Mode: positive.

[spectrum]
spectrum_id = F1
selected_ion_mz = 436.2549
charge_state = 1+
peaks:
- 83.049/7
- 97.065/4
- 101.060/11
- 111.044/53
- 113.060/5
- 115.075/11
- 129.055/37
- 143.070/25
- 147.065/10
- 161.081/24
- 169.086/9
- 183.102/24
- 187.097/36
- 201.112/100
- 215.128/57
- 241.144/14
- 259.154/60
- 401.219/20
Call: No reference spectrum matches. No formula scored well. Fragments with one fitting formula: 161.081 C7H13O4+, 143.070 C7H11O3+, 129.055 C6H9O3+, 115.075 C6H11O2+, 113.060 C6H9O2+, 111.044 C6H7O2+, 101.060 C5H9O2+, 83.049 C5H7O+. It comes off at 516 s.

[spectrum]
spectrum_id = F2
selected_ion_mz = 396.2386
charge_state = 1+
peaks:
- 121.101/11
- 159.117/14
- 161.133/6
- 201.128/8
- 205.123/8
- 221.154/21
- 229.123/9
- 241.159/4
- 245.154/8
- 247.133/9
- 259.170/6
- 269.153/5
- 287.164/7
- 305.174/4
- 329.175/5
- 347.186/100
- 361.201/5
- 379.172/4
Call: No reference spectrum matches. No formula scored well. Fragments with one fitting formula: 161.133 C12H17+, 159.117 C12H15+, 121.101 C9H13+. It comes off at 517 s.

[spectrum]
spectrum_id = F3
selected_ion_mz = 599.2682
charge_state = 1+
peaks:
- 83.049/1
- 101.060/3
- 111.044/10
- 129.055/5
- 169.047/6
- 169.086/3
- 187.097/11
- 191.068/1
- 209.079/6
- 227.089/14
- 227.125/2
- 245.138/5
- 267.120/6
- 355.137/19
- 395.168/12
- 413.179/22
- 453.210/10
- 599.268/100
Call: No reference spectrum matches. No formula scored well. Fragments with one fitting formula: 129.055 C6H9O3+, 111.044 C6H7O2+, 101.060 C5H9O2+, 83.049 C5H7O+. It comes off at 518 s.

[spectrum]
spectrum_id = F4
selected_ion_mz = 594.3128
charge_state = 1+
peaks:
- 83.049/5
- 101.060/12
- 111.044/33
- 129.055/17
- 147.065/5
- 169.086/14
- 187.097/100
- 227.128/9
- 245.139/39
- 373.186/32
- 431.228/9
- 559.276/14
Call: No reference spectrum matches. No formula scored well. Fragments with one fitting formula: 129.055 C6H9O3+, 111.044 C6H7O2+, 101.060 C5H9O2+. It comes off at 518 s.

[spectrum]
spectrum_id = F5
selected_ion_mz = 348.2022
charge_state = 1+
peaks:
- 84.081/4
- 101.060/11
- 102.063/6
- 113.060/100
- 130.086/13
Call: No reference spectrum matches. No formula scored well. Fragments with one fitting formula: 130.086 C6H12NO2+, 113.060 C6H9O2+, 101.060 C5H9O2+. It comes off at 518 s.

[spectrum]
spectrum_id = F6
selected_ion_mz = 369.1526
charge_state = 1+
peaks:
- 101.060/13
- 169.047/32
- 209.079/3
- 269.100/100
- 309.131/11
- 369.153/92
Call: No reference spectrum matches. No formula scored well. Fragments with one fitting formula: 101.060 C5H9O2+. It comes off at 519 s.

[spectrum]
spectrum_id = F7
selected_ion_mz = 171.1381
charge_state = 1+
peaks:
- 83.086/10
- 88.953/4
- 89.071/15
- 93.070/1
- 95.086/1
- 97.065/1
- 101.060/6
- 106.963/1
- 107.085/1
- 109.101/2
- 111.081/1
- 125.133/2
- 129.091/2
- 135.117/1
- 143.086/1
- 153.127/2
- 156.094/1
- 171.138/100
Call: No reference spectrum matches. No formula scored well. Fragments with one fitting formula: 153.127 C10H17O+, 129.091 C7H13O2+, 125.133 C9H17+, 111.081 C7H11O+, 109.101 C8H13+, 101.060 C5H9O2+, 97.065 C6H9O+, 95.086 C7H11+, 83.086 C6H11+. It comes off at 519 s.

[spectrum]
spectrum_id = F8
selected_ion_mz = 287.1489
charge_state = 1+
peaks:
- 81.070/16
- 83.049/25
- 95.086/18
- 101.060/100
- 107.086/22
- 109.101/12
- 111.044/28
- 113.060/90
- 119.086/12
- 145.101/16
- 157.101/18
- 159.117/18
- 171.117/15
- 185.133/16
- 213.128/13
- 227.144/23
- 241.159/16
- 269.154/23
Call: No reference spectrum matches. No formula scored well. Fragments with one fitting formula: 119.086 C9H11+, 113.060 C6H9O2+, 111.044 C6H7O2+, 109.101 C8H13+, 107.086 C8H11+, 101.060 C5H9O2+, 95.086 C7H11+, 83.049 C5H7O+, 81.070 C6H9+. It comes off at 520 s.

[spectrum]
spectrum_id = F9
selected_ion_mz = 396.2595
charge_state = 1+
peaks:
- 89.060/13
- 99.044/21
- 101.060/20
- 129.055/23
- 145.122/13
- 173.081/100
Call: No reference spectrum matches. No formula scored well. Fragments with one fitting formula: 145.122 C8H17O2+, 129.055 C6H9O3+, 101.060 C5H9O2+, 99.044 C5H7O2+, 89.060 C4H9O2+. It comes off at 523 s.

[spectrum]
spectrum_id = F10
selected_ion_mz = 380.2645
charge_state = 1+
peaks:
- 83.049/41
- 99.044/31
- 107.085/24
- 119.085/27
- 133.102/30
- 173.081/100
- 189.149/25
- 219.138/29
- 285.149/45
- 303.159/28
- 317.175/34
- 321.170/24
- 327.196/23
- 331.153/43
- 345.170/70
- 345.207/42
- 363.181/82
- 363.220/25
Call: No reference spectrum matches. No formula scored well. Fragments with one fitting formula: 133.102 C10H13+, 119.085 C9H11+, 107.085 C8H11+, 99.044 C5H7O2+, 83.049 C5H7O+. It comes off at 524 s.

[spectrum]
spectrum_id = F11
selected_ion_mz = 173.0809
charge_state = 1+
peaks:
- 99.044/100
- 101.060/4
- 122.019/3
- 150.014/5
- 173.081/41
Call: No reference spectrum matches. No formula scored well. Fragments with one fitting formula: 99.044 C5H7O2+. It comes off at 525 s.

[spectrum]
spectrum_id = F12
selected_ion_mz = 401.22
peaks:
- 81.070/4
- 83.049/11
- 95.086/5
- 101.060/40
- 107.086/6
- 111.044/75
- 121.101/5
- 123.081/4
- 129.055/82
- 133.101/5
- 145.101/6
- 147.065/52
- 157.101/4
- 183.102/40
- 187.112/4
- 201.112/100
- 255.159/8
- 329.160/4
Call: The ion at 201.112 would be the monomer if this is a proton-bound dimer. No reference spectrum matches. No formula scored well. Fragments with one fitting formula: 145.101 C11H13+, 133.101 C10H13+, 129.055 C6H9O3+, 121.101 C9H13+, 111.044 C6H7O2+, 107.086 C8H11+, 101.060 C5H9O2+, 83.049 C5H7O+. It comes off at 525 s.

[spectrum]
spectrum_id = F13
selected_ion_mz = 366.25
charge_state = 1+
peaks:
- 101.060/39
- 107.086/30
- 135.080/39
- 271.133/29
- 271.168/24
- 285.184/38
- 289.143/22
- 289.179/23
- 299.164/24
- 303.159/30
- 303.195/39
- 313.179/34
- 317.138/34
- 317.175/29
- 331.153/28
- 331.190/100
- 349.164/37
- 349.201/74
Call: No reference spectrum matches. No formula scored well. Fragments with one fitting formula: 135.080 C9H11O+, 107.086 C8H11+, 101.060 C5H9O2+. It comes off at 526 s.

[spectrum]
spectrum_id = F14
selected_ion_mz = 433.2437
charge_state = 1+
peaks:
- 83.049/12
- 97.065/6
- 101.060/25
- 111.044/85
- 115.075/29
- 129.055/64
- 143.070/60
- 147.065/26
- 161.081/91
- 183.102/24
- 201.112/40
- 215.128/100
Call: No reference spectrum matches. No formula scored well. Fragments with one fitting formula: 161.081 C7H13O4+, 143.070 C7H11O3+, 129.055 C6H9O3+, 115.075 C6H11O2+, 111.044 C6H7O2+, 101.060 C5H9O2+, 97.065 C6H9O+, 83.049 C5H7O+. It comes off at 526 s.

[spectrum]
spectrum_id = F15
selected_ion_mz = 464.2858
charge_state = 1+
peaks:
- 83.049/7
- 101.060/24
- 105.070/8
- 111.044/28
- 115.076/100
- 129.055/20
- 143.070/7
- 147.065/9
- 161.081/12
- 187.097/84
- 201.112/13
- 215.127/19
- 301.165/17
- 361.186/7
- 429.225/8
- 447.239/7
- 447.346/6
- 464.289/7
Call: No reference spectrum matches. No formula scored well. Fragments with one fitting formula: 143.070 C7H11O3+, 129.055 C6H9O3+, 115.076 C6H11O2+, 111.044 C6H7O2+, 105.070 C8H9+, 101.060 C5H9O2+, 83.049 C5H7O+. It comes off at 526 s.

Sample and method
Source given for the study: environmental samples
Instrument: Q Exactive
This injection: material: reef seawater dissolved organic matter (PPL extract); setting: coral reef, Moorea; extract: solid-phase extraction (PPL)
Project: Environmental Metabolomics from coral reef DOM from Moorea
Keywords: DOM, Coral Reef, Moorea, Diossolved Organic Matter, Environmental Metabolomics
